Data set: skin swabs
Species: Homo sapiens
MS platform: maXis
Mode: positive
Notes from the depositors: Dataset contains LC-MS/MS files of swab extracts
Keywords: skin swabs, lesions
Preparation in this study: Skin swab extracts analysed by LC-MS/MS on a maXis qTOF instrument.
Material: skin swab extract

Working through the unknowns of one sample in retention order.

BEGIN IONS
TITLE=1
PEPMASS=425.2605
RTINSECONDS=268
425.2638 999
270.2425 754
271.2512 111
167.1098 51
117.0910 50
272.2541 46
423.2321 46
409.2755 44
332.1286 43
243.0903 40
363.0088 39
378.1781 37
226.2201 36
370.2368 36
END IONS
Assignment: Ion C20H38N2NaO6+, likely [M+Na]+ of C20H38N2O6; structure open. A better scan would help confirm this.
Peaks: 425.2638 = C20H38N2NaO6+ (precursor); 270.2425 = C16H32NO2+; 117.0910 = C6H13O2+
Ranked candidates for C20H38N2O6 [M+Na]+: CCCCCCCCCCCC(=O)N(CCO)CCN(CC(=O)O)CC(=O)O 33%; CCCCCCCCCCCCN(CCN(CC(=O)O)CC(=O)O)CC(=O)O 5%; something else 62%

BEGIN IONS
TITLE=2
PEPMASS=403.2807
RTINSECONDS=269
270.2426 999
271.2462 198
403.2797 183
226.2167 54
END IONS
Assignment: Tentative composition C20H39N2O6+.
Peaks: 403.2797 = C20H39N2O6+ (precursor); 270.2426 = C16H32NO2+; 226.2167 = C14H28NO+
Ranked candidates for C20H38N2O6 [M+H]+: CCCCCCCCCCCC(=O)N(CCO)CCN(CC(=O)O)CC(=O)O 43%; something else 57%

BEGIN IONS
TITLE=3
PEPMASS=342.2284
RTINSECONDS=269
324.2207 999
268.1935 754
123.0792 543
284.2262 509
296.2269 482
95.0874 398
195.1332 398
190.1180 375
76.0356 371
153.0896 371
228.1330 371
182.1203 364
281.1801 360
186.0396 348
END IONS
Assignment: Formula: undetermined. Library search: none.

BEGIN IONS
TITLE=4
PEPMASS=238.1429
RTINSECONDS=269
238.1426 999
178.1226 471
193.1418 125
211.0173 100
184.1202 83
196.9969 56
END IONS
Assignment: Ion C13H20NO3+, likely [M+H]+ of C13H19NO3; structure open. A better scan would help confirm this.
Peaks: 238.1426 = C13H20NO3+ (precursor); 178.1226 = C11H16NO+ loss of C2H4O2

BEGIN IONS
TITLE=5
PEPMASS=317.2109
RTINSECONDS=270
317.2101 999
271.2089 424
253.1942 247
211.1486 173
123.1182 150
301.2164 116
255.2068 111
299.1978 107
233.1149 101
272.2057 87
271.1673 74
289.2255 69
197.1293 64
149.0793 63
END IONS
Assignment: Ion C20H29O3+, likely [M+H]+ of C20H28O3; structure open.

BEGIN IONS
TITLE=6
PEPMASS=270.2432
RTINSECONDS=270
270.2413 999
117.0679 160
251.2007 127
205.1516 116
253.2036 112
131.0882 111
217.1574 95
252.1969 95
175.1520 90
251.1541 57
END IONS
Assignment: Tentative composition C16H32NO2+.

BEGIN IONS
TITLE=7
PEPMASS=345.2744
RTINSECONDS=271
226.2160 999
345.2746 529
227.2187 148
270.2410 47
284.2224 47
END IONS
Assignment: [M+H]+ of C18H36N2O4; a weak lead is CCCCCCCCCCCC(=O)NCCN(CCO)CC(=O)O or something close to it. Likely class: Carboxylic acids and derivatives.
Peaks: 345.2746 = C18H37N2O4+ (precursor); 284.2224 = C16H30NO3+ loss of C2H7NO; 270.2410 = C16H32NO2+ loss of C2H5NO2; 226.2160 = C14H28NO+
Ranked candidates for C18H36N2O4 [M+H]+: CCCCCCCCCCCC(=O)NCCN(CCO)CC(=O)O 66%; something else 34%

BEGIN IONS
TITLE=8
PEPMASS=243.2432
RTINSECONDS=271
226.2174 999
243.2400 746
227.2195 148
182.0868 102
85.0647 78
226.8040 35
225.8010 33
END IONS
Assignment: Ion C14H31N2O+, likely [M+H]+ of C14H30N2O; structure open.
Peaks: 243.2400 = C14H31N2O+ (precursor); 226.2174 = C14H28NO+ loss of NH3; 85.0647 = C5H9O+
Ranked candidates for C14H30N2O [M+H]+: N-(2-aminoethyl)dodecanamide, CCCCCCCCCCCC(=O)NCCN 30%; something else 70%

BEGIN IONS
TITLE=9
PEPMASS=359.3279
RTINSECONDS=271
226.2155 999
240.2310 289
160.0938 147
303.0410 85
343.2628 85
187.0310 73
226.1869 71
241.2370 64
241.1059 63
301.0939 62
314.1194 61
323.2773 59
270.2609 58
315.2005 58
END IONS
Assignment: [M]+ of C20H43N2O3; a weak lead is CCCCCCCCCCCC(=O)NCCC[N+](C)(C)CC(O)CO or something close to it. A better scan would help confirm this.
Peaks: 240.2310 = C15H30NO+; 226.2155 = C14H28NO+
Ranked candidates for C20H43N2O3 [M]+: CCCCCCCCCCCC(=O)NCCC[N+](C)(C)CC(O)CO 68%; something else 32%

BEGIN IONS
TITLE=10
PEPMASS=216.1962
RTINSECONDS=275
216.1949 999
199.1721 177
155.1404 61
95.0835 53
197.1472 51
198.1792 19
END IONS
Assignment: The ion is C12H26NO2+. A better scan would help confirm this.

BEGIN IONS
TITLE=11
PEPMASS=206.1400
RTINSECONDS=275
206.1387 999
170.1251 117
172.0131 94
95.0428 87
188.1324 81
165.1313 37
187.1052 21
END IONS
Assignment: The ion is C9H20NO4+. A better scan would help confirm this.

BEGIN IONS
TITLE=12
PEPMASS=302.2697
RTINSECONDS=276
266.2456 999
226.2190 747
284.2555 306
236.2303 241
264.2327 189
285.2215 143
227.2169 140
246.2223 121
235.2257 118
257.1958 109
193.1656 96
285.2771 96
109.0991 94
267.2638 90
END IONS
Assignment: Tentative composition C17H36NO3+.

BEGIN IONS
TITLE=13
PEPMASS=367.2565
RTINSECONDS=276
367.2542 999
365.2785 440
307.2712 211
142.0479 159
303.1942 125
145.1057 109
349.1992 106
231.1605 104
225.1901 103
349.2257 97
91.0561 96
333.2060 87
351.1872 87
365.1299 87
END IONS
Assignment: Tentative composition C18H36N2NaO4+. This ion alone may not settle the call.

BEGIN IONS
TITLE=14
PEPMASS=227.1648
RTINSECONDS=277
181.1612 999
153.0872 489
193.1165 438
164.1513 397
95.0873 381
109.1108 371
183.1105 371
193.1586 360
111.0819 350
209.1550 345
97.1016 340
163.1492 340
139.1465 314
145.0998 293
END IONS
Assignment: Neutral losses: H2O to 209.1550, CH2O2 to 181.1612, CH2O2 + H2O to 163.1492. Fragments with one fitting formula: 163.1492 C12H19+, 139.1465 C10H19+, 111.0819 C7H11O+, 97.1016 C7H13+, 95.0873 C7H11+. Formula: undetermined. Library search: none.

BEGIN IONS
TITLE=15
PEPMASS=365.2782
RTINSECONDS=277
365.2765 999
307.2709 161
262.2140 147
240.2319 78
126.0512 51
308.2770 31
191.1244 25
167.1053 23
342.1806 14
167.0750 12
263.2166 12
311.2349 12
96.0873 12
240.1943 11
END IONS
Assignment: Likely Lauramidopropyl betaine, CCCCCCCCCCCC(=O)NCCC[N+](C)(C)CC(=O)[O-] or a close isomer (C19H38N2O3, [M+Na]+).
Peaks: 365.2765 = C19H38N2NaO3+ (precursor); 240.2319 = C15H30NO+; 126.0512 = C4H9NNaO2+
Ranked candidates for C19H38N2O3 [M+Na]+: Lauramidopropyl betaine, CCCCCCCCCCCC(=O)NCCC[N+](C)(C)CC(=O)[O-] 88%; something else 12%

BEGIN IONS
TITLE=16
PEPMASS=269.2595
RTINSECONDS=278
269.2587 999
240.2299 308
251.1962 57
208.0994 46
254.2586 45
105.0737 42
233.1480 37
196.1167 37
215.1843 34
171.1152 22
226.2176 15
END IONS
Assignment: Tentative composition C16H33N2O+. A better scan would help confirm this.
Peaks: 269.2587 = C16H33N2O+ (precursor); 240.2299 = C15H30NO+ loss of CH3N; 226.2176 = C14H28NO+ loss of C2H5N

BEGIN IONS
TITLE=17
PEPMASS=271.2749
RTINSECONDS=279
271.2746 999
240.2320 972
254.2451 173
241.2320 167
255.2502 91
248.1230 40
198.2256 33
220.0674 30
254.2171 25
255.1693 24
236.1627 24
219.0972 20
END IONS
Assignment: Tentative composition C16H35N2O+. A better scan would help confirm this.
Peaks: 271.2746 = C16H35N2O+ (precursor); 254.2451 = C16H32NO+ loss of NH3; 240.2320 = C15H30NO+ loss of CH5N

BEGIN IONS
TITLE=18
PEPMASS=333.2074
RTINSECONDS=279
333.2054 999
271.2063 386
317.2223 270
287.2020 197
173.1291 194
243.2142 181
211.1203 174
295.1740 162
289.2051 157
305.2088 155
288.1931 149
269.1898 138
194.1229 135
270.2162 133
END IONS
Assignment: Tentative composition C20H29O4+. Much of the strong signal is not assigned to this ion.

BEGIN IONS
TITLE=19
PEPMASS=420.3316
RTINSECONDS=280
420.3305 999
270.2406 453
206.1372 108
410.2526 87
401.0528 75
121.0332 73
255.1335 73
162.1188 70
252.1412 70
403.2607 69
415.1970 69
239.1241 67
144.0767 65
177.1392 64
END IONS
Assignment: Candidate ion formulas, none certain: C22H46NO6+ (36% of fragment height). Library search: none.

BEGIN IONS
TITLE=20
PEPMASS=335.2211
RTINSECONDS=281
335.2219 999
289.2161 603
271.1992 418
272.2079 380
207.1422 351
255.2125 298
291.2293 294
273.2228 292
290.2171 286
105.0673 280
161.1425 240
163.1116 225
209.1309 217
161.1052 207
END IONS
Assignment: The ion is C20H31O4+. Much of the strong signal is not assigned to this ion.

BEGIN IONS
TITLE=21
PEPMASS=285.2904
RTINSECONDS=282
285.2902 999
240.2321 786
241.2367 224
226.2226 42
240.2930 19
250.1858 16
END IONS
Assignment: Likely N-[3-(Dimethylamino)propyl]dodecanamide, CCCCCCCCCCCC(=O)NCCCN(C)C or a close isomer (C17H36N2O, [M+H]+). A better scan would help confirm this.
Peaks: 285.2902 = C17H37N2O+ (precursor); 240.2321 = C15H30NO+ loss of C2H7N
Ranked candidates for C17H36N2O [M+H]+: N-[3-(Dimethylamino)propyl]dodecanamide, CCCCCCCCCCCC(=O)NCCCN(C)C 84%; something else 16%

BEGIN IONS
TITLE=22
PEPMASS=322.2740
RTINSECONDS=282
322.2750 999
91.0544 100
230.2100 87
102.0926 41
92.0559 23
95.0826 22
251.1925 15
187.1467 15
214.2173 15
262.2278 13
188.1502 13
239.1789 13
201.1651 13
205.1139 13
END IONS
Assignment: Tentative composition C20H36NO2+.
Peaks: 322.2750 = C20H36NO2+ (precursor); 230.2100 = C13H28NO2+ loss of C7H8; 214.2173 = C13H28NO+; 102.0926 = C5H12NO+; 91.0544 = C7H7+
Ranked candidates for C20H32O2 [M+NH4]+: methyl 13-phenyltridecanoate, COC(=O)CCCCCCCCCCCCc1ccccc1 24%; 14-phenyltetradecanoic acid, O=C(O)CCCCCCCCCCCCCc1ccccc1 8%; something else 68%

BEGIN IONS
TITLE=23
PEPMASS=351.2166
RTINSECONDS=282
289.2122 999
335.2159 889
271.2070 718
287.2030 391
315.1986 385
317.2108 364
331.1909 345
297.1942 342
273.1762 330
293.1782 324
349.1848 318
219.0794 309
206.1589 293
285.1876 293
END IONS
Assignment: Tentative composition C20H31O5+. Much of the strong signal is not assigned to this ion.

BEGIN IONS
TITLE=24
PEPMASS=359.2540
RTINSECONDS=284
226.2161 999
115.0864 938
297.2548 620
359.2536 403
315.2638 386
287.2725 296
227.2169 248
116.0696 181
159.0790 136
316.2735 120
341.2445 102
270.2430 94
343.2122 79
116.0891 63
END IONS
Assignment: Ion C18H35N2O5+, likely [M+H]+ of C18H34N2O5; structure open. Likely class: Carboxylic acids and derivatives.
Peaks: 359.2536 = C18H35N2O5+ (precursor); 341.2445 = C18H33N2O4+ loss of H2O; 315.2638 = C17H35N2O3+ loss of CO2; 297.2548 = C17H33N2O2+ loss of CH2O3; 270.2430 = C16H32NO2+ loss of C2H3NO3; 226.2161 = C14H28NO+; 159.0790 = C11H11O+; 116.0696 = C5H10NO2+; 115.0864 = C5H11N2O+

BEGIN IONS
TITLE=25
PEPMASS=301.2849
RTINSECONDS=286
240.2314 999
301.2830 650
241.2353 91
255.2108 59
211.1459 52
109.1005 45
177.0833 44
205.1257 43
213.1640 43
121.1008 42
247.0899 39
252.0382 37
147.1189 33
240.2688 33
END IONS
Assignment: Likely lauramidopropyl dimethylamine oxide, CCCCCCCCCCCC(=O)NCCC[N+](C)(C)[O-] or a close isomer (C17H36N2O2, [M+H]+). Likely class: Fatty Acyls. A better scan would help confirm this.
Peaks: 301.2830 = C17H37N2O2+ (precursor); 240.2314 = C15H30NO+ loss of C2H7NO; 121.1008 = C9H13+; 109.1005 = C8H13+
Ranked candidates for C17H36N2O2 [M+H]+: lauramidopropyl dimethylamine oxide, CCCCCCCCCCCC(=O)NCCC[N+](C)(C)[O-] 71%; something else 29%

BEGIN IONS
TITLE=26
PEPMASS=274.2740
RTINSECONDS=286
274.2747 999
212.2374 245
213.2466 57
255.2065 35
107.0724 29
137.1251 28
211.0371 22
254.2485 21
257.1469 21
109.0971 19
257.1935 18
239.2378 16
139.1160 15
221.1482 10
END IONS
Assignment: Tentative composition C16H36NO2+.
Peaks: 274.2747 = C16H36NO2+ (precursor); 239.2378 = C16H31O+ loss of H2O + NH3; 212.2374 = C14H30N+ loss of C2H6O2

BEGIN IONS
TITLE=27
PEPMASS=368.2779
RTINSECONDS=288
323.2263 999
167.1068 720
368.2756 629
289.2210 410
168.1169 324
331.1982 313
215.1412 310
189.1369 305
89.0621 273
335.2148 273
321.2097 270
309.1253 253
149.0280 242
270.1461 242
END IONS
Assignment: Tentative composition C21H38NO4+. A better scan would help confirm this. Much of the strong signal is not assigned to this ion.

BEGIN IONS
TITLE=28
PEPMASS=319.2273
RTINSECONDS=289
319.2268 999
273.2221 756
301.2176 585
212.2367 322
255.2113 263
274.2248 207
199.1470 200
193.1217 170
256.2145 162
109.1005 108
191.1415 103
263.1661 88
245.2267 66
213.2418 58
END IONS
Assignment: Tentative composition C20H31O3+.
Peaks: 319.2268 = C20H31O3+ (precursor); 301.2176 = C20H29O2+ loss of H2O; 273.2221 = C19H29O+ loss of CH2O2; 263.1661 = C16H23O3+ loss of C4H8; 255.2113 = C19H27+ loss of CH2O2 + H2O; 245.2267 = C18H29+ loss of C2H2O3; 199.1470 = C15H19+; 193.1217 = C12H17O2+; 191.1415 = C13H19O+; 109.1005 = C8H13+
Ranked candidates for C20H30O3 [M+H]+: Isosteviol, CC12CCC3C(CCC4C(C)(C(=O)O)CCCC34C)(CC1=O)C2 18%; something else 82%

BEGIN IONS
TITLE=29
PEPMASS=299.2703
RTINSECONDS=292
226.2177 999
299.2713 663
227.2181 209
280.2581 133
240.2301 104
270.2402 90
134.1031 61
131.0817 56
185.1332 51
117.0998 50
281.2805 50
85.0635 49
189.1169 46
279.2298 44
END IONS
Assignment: Candidate ion formulas, none certain: C17H35N2O2+ (52% of fragment height). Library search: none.
